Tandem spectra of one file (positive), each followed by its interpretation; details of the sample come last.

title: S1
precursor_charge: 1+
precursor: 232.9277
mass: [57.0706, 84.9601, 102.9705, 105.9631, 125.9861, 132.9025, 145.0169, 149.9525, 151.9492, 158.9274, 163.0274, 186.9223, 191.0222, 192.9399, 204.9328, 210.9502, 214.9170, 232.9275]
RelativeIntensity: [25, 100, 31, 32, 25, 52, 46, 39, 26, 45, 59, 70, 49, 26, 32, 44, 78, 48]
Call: Unknown. tR 24 s.

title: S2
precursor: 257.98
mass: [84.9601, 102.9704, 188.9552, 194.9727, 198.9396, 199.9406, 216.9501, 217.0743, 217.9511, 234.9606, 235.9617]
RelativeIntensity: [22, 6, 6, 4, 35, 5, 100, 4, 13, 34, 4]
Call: Likely inorganic or metal-containing ion. (p = 0.80). tR 25 s.

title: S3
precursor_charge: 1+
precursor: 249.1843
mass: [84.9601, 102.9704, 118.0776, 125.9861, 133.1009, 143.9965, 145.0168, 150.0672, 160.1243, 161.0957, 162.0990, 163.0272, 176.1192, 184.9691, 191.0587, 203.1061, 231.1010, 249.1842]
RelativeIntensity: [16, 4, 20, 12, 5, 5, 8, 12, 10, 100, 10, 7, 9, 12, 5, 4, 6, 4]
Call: Fragments with one fitting formula: 161.0957 C11H13O+, 133.1009 C10H13+. tR 30 s.

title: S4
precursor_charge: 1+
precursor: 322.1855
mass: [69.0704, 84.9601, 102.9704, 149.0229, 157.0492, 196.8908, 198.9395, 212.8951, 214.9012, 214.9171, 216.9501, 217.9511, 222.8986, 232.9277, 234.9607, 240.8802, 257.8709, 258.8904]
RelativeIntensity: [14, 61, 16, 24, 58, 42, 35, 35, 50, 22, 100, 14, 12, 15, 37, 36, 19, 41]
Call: No annotation. tR 33 s.

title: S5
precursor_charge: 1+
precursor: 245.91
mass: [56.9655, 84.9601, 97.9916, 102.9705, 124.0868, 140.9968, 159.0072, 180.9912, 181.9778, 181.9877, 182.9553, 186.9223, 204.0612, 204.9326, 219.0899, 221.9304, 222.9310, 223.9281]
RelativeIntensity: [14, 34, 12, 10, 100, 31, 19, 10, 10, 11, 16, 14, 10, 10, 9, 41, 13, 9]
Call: Unassigned. tR 37 s.

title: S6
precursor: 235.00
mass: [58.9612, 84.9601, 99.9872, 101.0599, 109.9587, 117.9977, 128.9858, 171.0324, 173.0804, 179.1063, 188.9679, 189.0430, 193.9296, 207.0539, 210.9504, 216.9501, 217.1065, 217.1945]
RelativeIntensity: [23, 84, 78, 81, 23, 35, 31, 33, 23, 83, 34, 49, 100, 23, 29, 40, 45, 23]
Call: Not annotated. tR 41 s.

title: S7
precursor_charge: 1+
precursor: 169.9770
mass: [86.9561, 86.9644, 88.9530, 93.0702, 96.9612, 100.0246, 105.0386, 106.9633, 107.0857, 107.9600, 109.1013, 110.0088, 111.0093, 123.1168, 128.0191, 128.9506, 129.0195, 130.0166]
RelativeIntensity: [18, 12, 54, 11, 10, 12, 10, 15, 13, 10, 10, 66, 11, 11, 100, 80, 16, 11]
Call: No confident match or formula. tR 41 s.

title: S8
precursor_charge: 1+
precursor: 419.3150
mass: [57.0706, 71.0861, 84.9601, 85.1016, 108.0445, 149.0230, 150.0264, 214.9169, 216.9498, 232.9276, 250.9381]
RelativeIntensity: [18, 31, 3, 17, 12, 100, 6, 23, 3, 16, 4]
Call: Fragments with one fitting formula: 108.0445 C6H6NO+, 85.1016 C6H13+. tR 53 s.

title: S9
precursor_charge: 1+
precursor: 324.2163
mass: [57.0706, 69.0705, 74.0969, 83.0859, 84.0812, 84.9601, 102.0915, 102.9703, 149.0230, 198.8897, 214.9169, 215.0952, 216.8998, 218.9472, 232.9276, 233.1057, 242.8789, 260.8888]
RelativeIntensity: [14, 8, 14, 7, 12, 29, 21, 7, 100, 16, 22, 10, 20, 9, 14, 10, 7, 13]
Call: Fragments with one fitting formula: 102.0915 C5H12NO+. tR 54 s.

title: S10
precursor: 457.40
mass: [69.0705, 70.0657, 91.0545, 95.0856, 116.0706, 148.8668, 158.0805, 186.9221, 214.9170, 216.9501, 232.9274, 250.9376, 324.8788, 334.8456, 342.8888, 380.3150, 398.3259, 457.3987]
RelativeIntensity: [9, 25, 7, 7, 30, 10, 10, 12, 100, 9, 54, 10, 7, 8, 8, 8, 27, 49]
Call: Fragments with one fitting formula: 116.0706 C5H10NO2+, 95.0856 C7H11+, 91.0545 C7H7+. tR 60 s.

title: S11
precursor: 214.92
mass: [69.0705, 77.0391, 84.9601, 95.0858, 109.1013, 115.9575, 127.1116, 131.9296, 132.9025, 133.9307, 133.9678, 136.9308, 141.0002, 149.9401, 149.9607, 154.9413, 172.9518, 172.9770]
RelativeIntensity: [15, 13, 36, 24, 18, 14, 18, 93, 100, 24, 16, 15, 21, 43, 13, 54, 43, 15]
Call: Likely inorganic or metal-containing ion. (p = 0.80). tR 63 s.

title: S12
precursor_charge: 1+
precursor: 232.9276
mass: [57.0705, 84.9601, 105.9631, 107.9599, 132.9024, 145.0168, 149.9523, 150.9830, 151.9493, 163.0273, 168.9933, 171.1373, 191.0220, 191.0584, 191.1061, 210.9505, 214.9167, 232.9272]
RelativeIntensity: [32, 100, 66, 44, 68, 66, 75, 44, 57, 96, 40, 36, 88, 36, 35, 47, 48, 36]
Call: No annotation. tR 65 s.

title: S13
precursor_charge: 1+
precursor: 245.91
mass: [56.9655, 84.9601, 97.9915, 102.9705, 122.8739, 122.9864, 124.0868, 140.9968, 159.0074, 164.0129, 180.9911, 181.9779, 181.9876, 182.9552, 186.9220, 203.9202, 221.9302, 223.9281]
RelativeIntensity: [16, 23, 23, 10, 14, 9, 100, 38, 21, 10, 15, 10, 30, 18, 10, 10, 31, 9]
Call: Unknown. tR 66 s.

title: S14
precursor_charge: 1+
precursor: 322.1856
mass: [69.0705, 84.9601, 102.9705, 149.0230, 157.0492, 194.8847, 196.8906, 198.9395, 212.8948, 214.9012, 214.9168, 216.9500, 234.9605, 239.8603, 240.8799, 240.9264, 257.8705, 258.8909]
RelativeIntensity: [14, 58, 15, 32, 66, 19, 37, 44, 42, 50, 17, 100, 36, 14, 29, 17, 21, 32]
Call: Unassigned. tR 73 s.

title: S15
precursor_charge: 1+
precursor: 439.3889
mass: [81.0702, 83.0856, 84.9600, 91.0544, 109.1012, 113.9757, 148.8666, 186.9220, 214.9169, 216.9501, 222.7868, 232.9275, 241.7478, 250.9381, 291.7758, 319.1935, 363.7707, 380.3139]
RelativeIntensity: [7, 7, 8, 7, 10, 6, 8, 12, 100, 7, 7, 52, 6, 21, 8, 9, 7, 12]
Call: Fragments with one fitting formula: 109.1012 C8H13+, 91.0544 C7H7+, 83.0856 C6H11+, 81.0702 C6H9+. tR 77 s.

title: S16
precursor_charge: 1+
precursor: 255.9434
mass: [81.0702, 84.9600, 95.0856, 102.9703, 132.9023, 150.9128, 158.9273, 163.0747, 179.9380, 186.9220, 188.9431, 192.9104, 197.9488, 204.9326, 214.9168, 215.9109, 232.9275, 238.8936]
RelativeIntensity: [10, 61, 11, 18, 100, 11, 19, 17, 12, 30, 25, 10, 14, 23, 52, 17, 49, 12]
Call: Likely inorganic or metal-containing ion. (p = 0.80). tR 83 s.

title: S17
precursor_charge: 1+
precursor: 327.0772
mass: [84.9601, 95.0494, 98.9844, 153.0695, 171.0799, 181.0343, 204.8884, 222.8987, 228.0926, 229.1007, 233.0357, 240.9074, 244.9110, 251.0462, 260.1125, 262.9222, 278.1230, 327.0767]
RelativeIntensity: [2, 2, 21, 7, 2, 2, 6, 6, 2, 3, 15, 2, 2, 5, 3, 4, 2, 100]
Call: Fragments with one fitting formula: 171.0799 C12H11O+, 95.0494 C6H7O+. tR 87 s.

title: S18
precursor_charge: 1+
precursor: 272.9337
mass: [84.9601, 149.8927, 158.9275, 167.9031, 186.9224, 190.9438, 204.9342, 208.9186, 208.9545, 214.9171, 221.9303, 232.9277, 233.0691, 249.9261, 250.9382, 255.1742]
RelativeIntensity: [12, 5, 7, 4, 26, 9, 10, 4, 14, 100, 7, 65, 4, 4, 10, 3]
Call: Likely inorganic or metal-containing ion. (p = 0.65). tR 93 s.

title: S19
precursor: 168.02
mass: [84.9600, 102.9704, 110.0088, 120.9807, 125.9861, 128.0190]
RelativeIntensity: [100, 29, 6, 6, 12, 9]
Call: Likely inorganic or metal-containing ion. (p = 0.80). tR 95 s.

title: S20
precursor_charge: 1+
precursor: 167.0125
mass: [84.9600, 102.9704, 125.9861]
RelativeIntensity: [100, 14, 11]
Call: Reads as calcium adduct ion (CaC5H7N2O2+). (p = 0.89). tR 103 s.

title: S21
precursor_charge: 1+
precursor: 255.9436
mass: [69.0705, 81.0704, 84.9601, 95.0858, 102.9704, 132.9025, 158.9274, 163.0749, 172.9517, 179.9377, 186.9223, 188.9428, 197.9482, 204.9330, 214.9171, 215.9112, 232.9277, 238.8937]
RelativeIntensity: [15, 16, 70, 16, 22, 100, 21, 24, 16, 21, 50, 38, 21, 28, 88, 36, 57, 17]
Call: Likely inorganic or metal-containing ion. (p = 0.80). tR 104 s.

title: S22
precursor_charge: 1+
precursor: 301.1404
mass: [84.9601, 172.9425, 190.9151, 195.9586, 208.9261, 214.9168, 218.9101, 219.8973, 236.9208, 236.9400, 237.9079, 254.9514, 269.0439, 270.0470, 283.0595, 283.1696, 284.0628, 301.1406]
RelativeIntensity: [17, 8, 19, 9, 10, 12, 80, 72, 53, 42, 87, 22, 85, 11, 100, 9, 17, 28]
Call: Not annotated. tR 109 s.

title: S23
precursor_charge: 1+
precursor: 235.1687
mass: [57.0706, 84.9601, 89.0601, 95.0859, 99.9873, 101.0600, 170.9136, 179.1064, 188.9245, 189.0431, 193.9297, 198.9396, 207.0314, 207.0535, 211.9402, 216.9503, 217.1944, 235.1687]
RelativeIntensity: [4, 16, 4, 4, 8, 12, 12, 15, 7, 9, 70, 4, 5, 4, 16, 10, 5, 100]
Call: Fragments with one fitting formula: 101.0600 C5H9O2+, 95.0859 C7H11+. tR 119 s.

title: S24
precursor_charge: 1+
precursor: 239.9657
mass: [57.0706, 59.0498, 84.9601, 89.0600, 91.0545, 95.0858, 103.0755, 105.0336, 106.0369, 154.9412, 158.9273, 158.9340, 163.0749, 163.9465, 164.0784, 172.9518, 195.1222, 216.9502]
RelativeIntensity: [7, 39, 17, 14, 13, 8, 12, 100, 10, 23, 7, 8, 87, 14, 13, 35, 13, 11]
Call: No annotation. tR 126 s.

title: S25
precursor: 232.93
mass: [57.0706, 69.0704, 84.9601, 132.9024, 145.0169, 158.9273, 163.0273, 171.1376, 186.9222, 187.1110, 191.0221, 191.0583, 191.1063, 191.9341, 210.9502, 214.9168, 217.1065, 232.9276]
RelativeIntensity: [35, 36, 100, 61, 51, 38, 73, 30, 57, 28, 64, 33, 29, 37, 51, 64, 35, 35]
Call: No confident match or formula. tR 141 s.

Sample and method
Organism or sample type: Aspergillus wentii
Acquired on: Q Exactive
Study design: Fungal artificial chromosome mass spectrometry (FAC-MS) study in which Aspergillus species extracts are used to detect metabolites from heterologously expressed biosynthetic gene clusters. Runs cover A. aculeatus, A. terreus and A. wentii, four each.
Title: FAC-MS A terreus
Keywords: FAC-MS
